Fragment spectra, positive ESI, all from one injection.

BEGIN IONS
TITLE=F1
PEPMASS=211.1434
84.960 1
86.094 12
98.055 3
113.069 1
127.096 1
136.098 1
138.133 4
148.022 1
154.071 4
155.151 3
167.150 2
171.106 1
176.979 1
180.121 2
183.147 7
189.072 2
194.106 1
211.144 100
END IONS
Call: Precursor loses CO to 183.147. By mass alone: 113.069 C5H9N2O+. Retention time: 770 s.

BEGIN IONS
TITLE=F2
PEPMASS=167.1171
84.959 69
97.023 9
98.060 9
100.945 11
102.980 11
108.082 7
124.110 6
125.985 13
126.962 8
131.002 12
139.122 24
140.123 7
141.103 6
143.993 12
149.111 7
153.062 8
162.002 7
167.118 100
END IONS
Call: Precursor loses CO to 139.122. By mass alone: 139.122 C8H15N2+. Retention time: 771 s.

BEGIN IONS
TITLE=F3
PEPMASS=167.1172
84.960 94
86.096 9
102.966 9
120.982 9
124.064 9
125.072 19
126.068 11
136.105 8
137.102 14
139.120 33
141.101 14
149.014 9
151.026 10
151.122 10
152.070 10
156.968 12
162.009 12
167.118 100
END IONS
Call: Ion formula probably C9H15N2O+. Retention time: 772 s.

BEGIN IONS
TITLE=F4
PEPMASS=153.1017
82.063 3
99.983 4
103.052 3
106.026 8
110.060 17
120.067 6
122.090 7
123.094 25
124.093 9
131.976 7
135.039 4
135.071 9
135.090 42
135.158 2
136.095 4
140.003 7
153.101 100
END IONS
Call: Precursor loses H2O to 135.090. The ion is C8H13N2O+. A better scan would help confirm this. Retention time: 774 s.

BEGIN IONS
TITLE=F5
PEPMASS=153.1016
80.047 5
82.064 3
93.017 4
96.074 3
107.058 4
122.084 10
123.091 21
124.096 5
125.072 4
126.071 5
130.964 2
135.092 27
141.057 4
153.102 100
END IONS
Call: Precursor loses CH2O to 123.091. The ion is C8H13N2O+. A better scan would help confirm this. Retention time: 775 s.

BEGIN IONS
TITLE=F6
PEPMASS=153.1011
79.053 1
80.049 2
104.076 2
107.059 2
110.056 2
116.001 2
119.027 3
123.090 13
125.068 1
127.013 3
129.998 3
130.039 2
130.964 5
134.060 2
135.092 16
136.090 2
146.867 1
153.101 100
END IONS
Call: Precursor loses CH2O to 123.090, C2H6O to 107.059. The ion is C8H13N2O+. A better scan would help confirm this. Retention time: 777 s.

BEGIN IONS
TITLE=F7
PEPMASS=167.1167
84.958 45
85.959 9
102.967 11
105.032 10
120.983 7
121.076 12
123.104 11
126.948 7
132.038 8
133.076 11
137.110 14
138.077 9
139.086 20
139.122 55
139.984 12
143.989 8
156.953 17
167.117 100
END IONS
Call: Precursor loses CO to 139.122, C2H4 to 139.086. Ion formula probably C9H15N2O+. A better scan would help confirm this. Retention time: 777 s.

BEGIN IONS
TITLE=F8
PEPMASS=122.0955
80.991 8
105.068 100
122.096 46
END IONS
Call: Precursor loses NH3 to 105.068. The ion is C8H12N+. A better scan would help confirm this. Confidence 0.94. Retention time: 779 s.

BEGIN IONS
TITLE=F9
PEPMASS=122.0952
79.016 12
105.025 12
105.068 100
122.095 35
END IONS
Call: Precursor loses NH3 to 105.068. The ion is C8H12N+. Likely class: Benzene and substituted derivatives. A better scan would help confirm this. Confidence 0.96. Retention time: 780 s.

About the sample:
Study organism: Escherichia coli
Instrument: maXis 4G
Medium: tryptic soy broth
Extract: solid-phase extraction, methanol eluate
Material: culture supernatant
Title: AMG Bloom Attack
Repository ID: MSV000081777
